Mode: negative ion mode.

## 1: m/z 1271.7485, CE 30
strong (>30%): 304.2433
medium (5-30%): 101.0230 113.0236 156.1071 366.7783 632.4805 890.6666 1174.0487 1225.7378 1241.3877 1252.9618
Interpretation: Tentative composition C61H111N2O25-. Retention time: 262 s.

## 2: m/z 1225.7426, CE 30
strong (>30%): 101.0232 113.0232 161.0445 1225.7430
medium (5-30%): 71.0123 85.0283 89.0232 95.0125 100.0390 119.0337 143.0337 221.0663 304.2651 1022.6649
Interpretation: Composition C60H109N2O23-; not identified further. Retention time: 263 s.

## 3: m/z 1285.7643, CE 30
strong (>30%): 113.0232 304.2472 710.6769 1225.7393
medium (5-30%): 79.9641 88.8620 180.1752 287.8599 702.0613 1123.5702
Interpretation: Tentative composition C62H113N2O25-. This ion alone may not settle the call. Retention time: 263 s.

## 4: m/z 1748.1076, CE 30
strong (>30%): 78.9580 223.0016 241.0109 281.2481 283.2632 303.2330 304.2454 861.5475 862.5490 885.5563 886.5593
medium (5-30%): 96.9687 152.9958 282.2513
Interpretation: Tentative composition C92H165O26P2-. This ion alone may not settle the call. Retention time: 264 s.

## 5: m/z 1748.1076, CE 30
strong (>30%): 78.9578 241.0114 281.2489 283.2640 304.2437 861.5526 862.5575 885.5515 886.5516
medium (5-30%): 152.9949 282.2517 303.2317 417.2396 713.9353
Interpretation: Tentative composition C92H165O26P2-. This ion alone may not settle the call. Some main peaks are unassigned, so the spectrum may be mixed. Retention time: 266 s.

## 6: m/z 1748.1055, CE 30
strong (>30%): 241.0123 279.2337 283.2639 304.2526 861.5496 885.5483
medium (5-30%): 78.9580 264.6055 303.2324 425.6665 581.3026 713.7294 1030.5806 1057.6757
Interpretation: Tentative composition C92H165O26P2-. This ion alone may not settle the call. Retention time: 269 s.

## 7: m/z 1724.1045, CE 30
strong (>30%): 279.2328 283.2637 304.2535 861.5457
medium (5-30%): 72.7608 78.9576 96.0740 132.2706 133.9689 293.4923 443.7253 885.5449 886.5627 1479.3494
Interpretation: Composition C90H165O26P2-; not identified further. This ion alone may not settle the call. Some main peaks are unassigned, so the spectrum may be mixed. Retention time: 270 s.

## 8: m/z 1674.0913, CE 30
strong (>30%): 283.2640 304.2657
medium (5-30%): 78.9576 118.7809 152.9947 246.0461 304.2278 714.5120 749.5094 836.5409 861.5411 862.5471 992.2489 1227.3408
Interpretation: Composition C92H159N2O20P2-; not identified further. This ion alone may not settle the call. Retention time: 271 s.

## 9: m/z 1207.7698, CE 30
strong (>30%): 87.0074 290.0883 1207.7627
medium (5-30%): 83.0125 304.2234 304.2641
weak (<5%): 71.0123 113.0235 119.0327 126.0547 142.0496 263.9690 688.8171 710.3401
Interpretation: Tentatively GM3 d20:1/18:0, CCCCCCCCCCCCCCCC=CC(O)C(COC1OC(CO)C(OC2OC(CO)C(O)C(OC3(C(=O)O)CC(O)C(NC(C)=O)C(C(O)C(O)CO)O3)C2O)C(O)C1O)NC(=O)CCCCCCCCCCCCCCCCC or a related isomer (C61H112N2O21, [M-H]-). A better scan would help confirm this. Retention time: 284 s.
Annotated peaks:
- 113.0235 C5H5O3-
- 290.0883 C11H16NO8-
- 304.2641 C20H34NO-
- 1207.7627 C61H111N2O21- (precursor)
Structure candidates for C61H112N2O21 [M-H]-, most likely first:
- GM3 d20:1/18:0, CCCCCCCCCCCCCCCC=CC(O)C(COC1OC(CO)C(OC2OC(CO)C(O)C(OC3(C(=O)O)CC(O)C(NC(C)=O)C(C(O)C(O)CO)O3)C2O)C(O)C1O)NC(=O)CCCCCCCCCCCCCCCCC (0.08)
- GM3 d18:1/20:0, CCCCCCCCCCCCCC=CC(O)C(COC1OC(CO)C(OC2OC(CO)C(O)C(OC3(C(=O)O)CC(O)C(NC(C)=O)C(C(O)C(O)CO)O3)C2O)C(O)C1O)NC(=O)CCCCCCCCCCCCCCCCCCC (0.05)
- something else (0.87)

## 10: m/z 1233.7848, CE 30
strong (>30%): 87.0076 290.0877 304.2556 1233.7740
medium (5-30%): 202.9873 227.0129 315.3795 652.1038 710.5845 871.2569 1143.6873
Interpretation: Tentative composition C63H113N2O21-. Retention time: 285 s.

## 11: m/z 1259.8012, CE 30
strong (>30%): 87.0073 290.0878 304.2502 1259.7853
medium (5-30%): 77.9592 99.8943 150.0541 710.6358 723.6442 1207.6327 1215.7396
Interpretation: Tentative composition C65H115N2O21-. Retention time: 286 s.
Annotated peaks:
- 290.0878 C11H16NO8-
- 304.2502 C16H34NO4-
- 1215.7396 C62H107N2O21- (C3H8 lost)
- 1259.7853 C65H115N2O21- (precursor)
Structure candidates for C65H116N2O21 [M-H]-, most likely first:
- GM3 d20:0/22:3, CCCCCC=CCC=CCC=CCCCCCCCCC(=O)NC(COC1OC(CO)C(OC2OC(CO)C(O)C(OC3(C(=O)O)CC(O)C(NC(C)=O)C(C(O)C(O)CO)O3)C2O)C(O)C1O)C(O)CCCCCCCCCCCCCCCCC (0.16)
- GM3 d20:1/22:2, CCCCCC=CCC=CCCCCCCCCCCCC(=O)NC(COC1OC(CO)C(OC2OC(CO)C(O)C(OC3(C(=O)O)CC(O)C(NC(C)=O)C(C(O)C(O)CO)O3)C2O)C(O)C1O)C(O)C=CCCCCCCCCCCCCCCC (0.05)
- CCC=CCC=CCCCCCCCCCCCCCCCCC(=O)NC(COC1OC(CO)C(OC2OC(CO)C(O)C(OC3(C(=O)O)CC(O)C(NC(C)=O)C(C(O)C(O)CO)O3)C2O)C(O)C1O)C(O)C=CCCCCCCCCCCCCC (0.03)
- something else (0.76)

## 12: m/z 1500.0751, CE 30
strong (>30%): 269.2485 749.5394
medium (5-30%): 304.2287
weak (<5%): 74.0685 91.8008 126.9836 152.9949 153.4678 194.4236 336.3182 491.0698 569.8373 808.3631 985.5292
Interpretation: Tentative composition C80H157O20P2-. Retention time: 297 s.
Annotated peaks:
- 269.2485 C17H33O2-

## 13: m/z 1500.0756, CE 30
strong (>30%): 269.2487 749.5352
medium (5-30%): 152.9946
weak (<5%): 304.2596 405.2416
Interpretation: Composition C80H157O20P2-; not identified further. Likely class: Glycerophospholipids. This ion alone may not settle the call. Retention time: 300 s.
Annotated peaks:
- 269.2487 C17H33O2-

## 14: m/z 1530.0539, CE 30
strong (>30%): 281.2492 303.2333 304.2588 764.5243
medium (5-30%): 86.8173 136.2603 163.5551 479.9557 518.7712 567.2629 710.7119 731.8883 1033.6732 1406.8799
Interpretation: Composition C86H151N2O16P2-; not identified further. This ion alone may not settle the call. Some main peaks are unassigned, so the spectrum may be mixed. Retention time: 301 s.

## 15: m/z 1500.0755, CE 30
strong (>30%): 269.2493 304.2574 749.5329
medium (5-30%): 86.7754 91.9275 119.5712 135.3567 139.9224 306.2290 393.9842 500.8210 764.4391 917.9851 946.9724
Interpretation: Composition C80H157O20P2-; not identified further. This ion alone may not settle the call. Some main peaks are unassigned, so the spectrum may be mixed. Retention time: 302 s.

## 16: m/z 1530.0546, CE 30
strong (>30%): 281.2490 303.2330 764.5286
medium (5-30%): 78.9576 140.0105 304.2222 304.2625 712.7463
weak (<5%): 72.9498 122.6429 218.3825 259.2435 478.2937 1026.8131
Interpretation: [2M-H]- of PE 38:5, C43H76NO8P. This ion alone may not settle the call. Retention time: 303 s.
Annotated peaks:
- 259.2435 C19H31-
- 281.2490 C18H33O2-
- 303.2330 C20H31O2-
- 478.2937 C23H45NO7P-

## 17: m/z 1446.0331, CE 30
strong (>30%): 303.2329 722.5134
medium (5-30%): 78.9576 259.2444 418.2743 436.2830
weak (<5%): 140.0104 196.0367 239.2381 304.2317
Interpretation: Tentative composition C82H147N2O14P2-. This ion alone may not settle the call. Retention time: 314 s.
Annotated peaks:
- 303.2329 C20H31O2-
- 436.2830 C21H43NO6P-

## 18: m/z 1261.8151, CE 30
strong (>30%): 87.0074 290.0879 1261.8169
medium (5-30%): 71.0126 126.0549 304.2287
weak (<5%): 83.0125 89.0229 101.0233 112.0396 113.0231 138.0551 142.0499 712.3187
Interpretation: Tentatively GM3 d20:1/22:1, CCCCCCCCC=CCCCCCCCCCCCC(=O)NC(COC1OC(CO)C(OC2OC(CO)C(O)C(OC3(C(=O)O)CC(O)C(NC(C)=O)C(C(O)C(O)CO)O3)C2O)C(O)C1O)C(O)C=CCCCCCCCCCCCCCCC or a related isomer (C65H118N2O21, [M-H]-). Likely class: Sphingolipids. A better scan would help confirm this. Retention time: 315 s.
Annotated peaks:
- 290.0879 C11H16NO8-
- 304.2287 C19H30NO2-
- 1261.8169 C65H117N2O21- (precursor)
Structure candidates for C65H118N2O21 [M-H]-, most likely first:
- GM3 d18:1/24:1, CCCCCCCCC=CCCCCCCCCCCCCCC(=O)NC(COC1OC(CO)C(OC2OC(CO)C(O)C(OC3(C(=O)O)CC(O)C(NC(C)=O)C(C(O)C(O)CO)O3)C2O)C(O)C1O)C(O)C=CCCCCCCCCCCCCC (0.17)
- GM3 d20:1/22:1, CCCCCCCCC=CCCCCCCCCCCCC(=O)NC(COC1OC(CO)C(OC2OC(CO)C(O)C(OC3(C(=O)O)CC(O)C(NC(C)=O)C(C(O)C(O)CO)O3)C2O)C(O)C1O)C(O)C=CCCCCCCCCCCCCCCC (0.08)
- CCCCCCC=CCCCCCCCCCC(=O)NC(COC1OC(CO)C(OC2OC(CO)C(O)C(OC3(C(=O)O)CC(O)C(NC(C)=O)C(C(O)C(O)CO)O3)C2O)C(O)C1O)C(O)C=CCCCCCCCCCCCCCCCCCCC (0.03)
- something else (0.72)

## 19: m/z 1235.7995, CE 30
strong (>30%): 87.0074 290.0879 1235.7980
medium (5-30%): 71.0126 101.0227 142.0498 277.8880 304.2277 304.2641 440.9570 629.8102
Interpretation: Tentative composition C63H115N2O21-. Likely class: Sphingolipids. Retention time: 316 s.
Annotated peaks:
- 290.0879 C11H16NO8-
- 304.2277 C19H30NO2-
- 304.2641 C20H34NO-
- 1235.7980 C63H115N2O21- (precursor)

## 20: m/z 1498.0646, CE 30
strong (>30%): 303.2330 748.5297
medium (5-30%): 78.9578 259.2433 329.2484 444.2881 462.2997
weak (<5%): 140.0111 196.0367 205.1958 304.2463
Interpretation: Tentative composition C86H151N2O14P2-. Likely class: Glycerophospholipids. This ion alone may not settle the call. Retention time: 317 s.
Annotated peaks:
- 259.2433 C19H31-
- 303.2330 C20H31O2-
- 444.2881 C23H43NO5P-

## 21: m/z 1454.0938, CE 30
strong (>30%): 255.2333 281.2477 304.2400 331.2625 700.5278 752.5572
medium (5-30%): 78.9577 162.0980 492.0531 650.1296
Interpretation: Tentative composition C82H155N2O14P2-. Likely class: Glycerophospholipids. This ion alone may not settle the call. Retention time: 348 s.
Annotated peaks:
- 255.2333 C16H31O2-
- 281.2477 C18H33O2-

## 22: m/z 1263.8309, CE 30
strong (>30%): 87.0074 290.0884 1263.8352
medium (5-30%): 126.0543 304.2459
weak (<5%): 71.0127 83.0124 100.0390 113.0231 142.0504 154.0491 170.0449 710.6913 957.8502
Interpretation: Tentatively GM3 d20:1/22:0, CCCCCCCCCCCCCCCC=CC(O)C(COC1OC(CO)C(OC2OC(CO)C(O)C(OC3(C(=O)O)CC(O)C(NC(C)=O)C(C(O)C(O)CO)O3)C2O)C(O)C1O)NC(=O)CCCCCCCCCCCCCCCCCCCCC or a related isomer (C65H120N2O21, [M-H]-). Likely class: Sphingolipids. A better scan would help confirm this. Retention time: 349 s.
Annotated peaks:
- 142.0504 C6H8NO3-
- 290.0884 C11H16NO8-
- 1263.8352 C65H119N2O21- (precursor)
Structure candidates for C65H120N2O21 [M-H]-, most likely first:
- GM3 d18:1/24:0, CCCCCCCCCCCCCC=CC(O)C(COC1OC(CO)C(OC2OC(CO)C(O)C(OC3(C(=O)O)CC(O)C(NC(C)=O)C(C(O)C(O)CO)O3)C2O)C(O)C1O)NC(=O)CCCCCCCCCCCCCCCCCCCCCCC (0.10)
- GM3 d20:1/22:0, CCCCCCCCCCCCCCCC=CC(O)C(COC1OC(CO)C(OC2OC(CO)C(O)C(OC3(C(=O)O)CC(O)C(NC(C)=O)C(C(O)C(O)CO)O3)C2O)C(O)C1O)NC(=O)CCCCCCCCCCCCCCCCCCCCC (0.08)
- something else (0.82)

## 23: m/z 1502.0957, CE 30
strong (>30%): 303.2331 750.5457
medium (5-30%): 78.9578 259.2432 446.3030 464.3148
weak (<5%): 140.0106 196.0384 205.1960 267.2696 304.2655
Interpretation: Composition C86H155N2O14P2-; not identified further. Likely class: Glycerophospholipids. This ion alone may not settle the call. Retention time: 352 s.
Annotated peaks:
- 196.0384 C5H11NO5P-
- 259.2432 C19H31-
- 303.2331 C20H31O2-
- 446.3030 C23H45NO5P-

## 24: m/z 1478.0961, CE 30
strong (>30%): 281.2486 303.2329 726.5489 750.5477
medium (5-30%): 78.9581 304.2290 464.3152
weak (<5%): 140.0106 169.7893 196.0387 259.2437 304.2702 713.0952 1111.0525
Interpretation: Tentative composition C84H155N2O14P2-. Retention time: 353 s.
Annotated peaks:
- 78.9581 O3P-
- 281.2486 C18H33O2-
- 303.2329 C20H31O2-
- 304.2290 C19H30NO2-

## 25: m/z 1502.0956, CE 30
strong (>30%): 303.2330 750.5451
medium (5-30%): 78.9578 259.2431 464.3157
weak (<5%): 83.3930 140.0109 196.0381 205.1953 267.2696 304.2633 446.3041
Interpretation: Composition C86H155N2O14P2-; not identified further. Likely class: Glycerophospholipids. This ion alone may not settle the call. Retention time: 354 s.
Annotated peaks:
- 196.0381 C5H11NO5P-
- 259.2431 C19H31-
- 303.2330 C20H31O2-
- 446.3041 C23H45NO5P-

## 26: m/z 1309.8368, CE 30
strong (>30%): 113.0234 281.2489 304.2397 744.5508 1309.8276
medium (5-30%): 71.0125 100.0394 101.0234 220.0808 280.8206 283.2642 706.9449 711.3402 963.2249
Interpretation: Tentative composition C66H121N2O23-. The spectrum may be mixed. Retention time: 372 s.
Annotated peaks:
- 100.0394 C4H6NO2-
- 113.0234 C5H5O3-
- 281.2489 C18H33O2-
- 283.2642 C18H35O2-
- 304.2397 C20H32O2-•
- 1309.8276 C66H121N2O23- (precursor)

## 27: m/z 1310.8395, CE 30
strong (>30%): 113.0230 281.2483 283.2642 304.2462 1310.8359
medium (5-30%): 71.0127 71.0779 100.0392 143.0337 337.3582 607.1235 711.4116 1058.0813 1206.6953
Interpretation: Tentative composition C66H121N2O23-. What was isolated is the M+1 isotope of that ion. Retention time: 372 s.

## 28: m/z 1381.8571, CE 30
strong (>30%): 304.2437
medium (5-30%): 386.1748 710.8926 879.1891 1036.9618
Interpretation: Tentative composition C69H125N2O25-. This ion alone may not settle the call. Retention time: 372 s.

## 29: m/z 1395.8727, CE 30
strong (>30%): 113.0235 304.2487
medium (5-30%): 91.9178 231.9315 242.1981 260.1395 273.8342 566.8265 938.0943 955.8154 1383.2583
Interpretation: Tentative composition C70H127N2O25-. This ion alone may not settle the call. Retention time: 372 s.
Annotated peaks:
- 113.0235 C5H5O3-
- 304.2487 C16H34NO4-
- 955.8154 C57H111O10-

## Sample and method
Species: Homo sapiens
Instrument: Thermo Q Exactive HF hybrid Orbitrap
Mass range: highmz
Method: reversed phase C18, negative mode
Time: 12 days
Treatment: fatty acid supplementation
Genotype: wild type
Material: iPSC-derived cardiomyocytes
Project: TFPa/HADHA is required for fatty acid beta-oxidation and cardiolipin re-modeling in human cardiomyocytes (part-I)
